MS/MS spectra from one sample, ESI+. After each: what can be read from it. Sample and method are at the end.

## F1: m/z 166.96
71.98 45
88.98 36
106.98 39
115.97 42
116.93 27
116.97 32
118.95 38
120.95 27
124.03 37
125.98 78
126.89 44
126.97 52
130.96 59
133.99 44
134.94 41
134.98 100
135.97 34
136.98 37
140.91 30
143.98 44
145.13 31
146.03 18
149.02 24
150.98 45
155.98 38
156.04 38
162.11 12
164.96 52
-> Reads as inorganic or metal-containing ion. It comes off at 11.4 min.

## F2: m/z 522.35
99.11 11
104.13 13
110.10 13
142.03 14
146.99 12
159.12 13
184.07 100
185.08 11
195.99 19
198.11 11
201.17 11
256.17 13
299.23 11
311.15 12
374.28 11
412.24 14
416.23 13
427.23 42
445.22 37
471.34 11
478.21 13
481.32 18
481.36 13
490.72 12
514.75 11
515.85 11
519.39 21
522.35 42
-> Best ion formula, uncertain: C26H53NO7P+. It comes off at 34.0 min.

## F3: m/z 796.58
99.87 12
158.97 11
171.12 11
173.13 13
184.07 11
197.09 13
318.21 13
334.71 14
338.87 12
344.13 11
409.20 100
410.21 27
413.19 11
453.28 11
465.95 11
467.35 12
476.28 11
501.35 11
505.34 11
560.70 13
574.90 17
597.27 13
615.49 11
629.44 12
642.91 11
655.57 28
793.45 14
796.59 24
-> Best ion formula, uncertain: C45H83NO8P+. It comes off at 36.5 min.

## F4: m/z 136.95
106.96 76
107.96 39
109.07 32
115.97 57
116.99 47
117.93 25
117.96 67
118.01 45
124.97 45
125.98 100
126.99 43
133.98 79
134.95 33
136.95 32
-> Reads as inorganic or metal-containing ion. It comes off at 12.5 min.

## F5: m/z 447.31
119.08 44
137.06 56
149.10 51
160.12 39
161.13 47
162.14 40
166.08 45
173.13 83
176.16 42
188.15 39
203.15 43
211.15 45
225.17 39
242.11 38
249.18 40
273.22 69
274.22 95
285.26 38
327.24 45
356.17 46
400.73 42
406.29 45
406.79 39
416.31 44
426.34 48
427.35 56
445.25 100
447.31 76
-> Best ion formula, uncertain: C27H43O5+. It comes off at 35.4 min.

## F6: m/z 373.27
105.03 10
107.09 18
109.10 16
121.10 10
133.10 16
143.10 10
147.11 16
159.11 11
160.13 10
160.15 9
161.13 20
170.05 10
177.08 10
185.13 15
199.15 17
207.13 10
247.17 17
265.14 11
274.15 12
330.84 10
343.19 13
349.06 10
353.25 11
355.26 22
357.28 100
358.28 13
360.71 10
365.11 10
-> Best ion formula, uncertain: C24H37O3+. It comes off at 28.3 min.

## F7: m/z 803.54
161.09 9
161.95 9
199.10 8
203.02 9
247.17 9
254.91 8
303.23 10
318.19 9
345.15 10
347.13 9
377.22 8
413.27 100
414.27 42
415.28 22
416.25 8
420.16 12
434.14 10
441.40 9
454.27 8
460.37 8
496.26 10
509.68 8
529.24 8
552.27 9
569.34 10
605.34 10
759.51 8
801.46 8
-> Best ion formula, uncertain: C48H76NaO8+. It comes off at 30.5 min.

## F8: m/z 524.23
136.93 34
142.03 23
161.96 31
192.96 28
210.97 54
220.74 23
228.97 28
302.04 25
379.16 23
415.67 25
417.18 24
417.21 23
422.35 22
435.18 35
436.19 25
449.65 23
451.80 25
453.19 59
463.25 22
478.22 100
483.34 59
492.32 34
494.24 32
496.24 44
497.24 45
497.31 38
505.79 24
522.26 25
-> Best ion formula, uncertain: C29H34NO8+. It comes off at 31.2 min.

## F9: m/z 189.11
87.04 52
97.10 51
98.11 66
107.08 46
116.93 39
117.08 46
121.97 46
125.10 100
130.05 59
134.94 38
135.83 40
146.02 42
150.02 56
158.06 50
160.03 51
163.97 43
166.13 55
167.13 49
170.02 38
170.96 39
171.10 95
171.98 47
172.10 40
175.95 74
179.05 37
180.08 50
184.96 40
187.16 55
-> Best ion formula, uncertain: C9H17O4+. It comes off at 20.3 min.

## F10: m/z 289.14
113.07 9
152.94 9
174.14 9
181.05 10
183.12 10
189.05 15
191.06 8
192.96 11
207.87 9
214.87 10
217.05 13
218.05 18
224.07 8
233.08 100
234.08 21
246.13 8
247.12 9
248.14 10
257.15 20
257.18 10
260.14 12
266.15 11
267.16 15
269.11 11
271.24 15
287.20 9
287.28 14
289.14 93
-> Best ion formula, uncertain: C17H21O4+. It comes off at 35.1 min.

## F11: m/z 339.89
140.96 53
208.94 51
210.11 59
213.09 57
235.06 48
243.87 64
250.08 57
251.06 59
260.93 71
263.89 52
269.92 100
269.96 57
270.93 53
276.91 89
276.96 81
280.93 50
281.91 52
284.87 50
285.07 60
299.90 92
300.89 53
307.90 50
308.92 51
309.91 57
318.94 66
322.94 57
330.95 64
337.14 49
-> Reads as inorganic or metal-containing ion. It comes off at 12.0 min.

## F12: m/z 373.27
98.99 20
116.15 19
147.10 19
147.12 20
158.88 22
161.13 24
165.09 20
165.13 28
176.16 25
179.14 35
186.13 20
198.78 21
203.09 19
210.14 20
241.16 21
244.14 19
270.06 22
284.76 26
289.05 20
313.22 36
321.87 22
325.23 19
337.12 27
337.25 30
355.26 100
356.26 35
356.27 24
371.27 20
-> Best ion formula, uncertain: C24H37O3+. It comes off at 32.1 min.

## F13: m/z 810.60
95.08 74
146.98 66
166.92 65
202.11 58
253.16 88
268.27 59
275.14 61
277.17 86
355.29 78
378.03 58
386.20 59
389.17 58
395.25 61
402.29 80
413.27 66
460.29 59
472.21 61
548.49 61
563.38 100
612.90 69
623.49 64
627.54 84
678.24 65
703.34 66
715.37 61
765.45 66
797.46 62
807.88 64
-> Tentatively the lipid PC 38:4 (C46H84NO8P, [M+H]+). It comes off at 34.9 min.

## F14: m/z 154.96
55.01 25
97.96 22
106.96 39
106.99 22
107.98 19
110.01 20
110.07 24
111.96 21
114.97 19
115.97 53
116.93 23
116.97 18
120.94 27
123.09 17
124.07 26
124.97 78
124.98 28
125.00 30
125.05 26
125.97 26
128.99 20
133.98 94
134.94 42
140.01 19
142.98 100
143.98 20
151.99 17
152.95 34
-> Reads as inorganic or metal-containing ion. It comes off at 12.2 min.

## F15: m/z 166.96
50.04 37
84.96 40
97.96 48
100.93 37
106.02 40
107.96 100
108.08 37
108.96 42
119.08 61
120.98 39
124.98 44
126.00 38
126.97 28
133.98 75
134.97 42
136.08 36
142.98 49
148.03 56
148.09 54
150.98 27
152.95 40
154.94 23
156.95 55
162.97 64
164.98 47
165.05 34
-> Reads as inorganic or metal-containing ion. It comes off at 13.1 min.

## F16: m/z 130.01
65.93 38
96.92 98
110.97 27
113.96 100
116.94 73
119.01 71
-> Reads as inorganic or metal-containing ion. It comes off at 12.6 min.

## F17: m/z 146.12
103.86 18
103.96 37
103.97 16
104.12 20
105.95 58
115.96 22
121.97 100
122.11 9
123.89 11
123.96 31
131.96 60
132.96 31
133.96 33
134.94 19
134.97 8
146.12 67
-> Reads as inorganic or metal-containing ion. It comes off at 32.9 min.

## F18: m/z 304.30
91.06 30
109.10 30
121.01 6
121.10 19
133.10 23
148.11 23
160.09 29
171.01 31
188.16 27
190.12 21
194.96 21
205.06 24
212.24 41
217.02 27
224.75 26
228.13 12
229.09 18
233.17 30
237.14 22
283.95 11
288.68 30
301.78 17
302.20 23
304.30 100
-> [M]+ of C21H38N; a weak lead is Benzododecinium, CCCCCCCCCCCC[N+](C)(C)Cc1ccccc1 or something close to it. It comes off at 35.9 min.

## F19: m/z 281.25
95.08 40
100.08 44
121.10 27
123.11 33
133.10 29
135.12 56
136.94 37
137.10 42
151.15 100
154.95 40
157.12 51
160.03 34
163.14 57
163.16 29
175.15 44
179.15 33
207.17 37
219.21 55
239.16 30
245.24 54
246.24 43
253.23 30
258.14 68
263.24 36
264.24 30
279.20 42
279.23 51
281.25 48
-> Best ion formula, uncertain: C18H33O2+. It comes off at 35.8 min.

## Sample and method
Sample origin: Mus musculus
Instrument: maXis
Sample metadata: material: cecum
Title: Autism MIA mouse model 20140808
Repository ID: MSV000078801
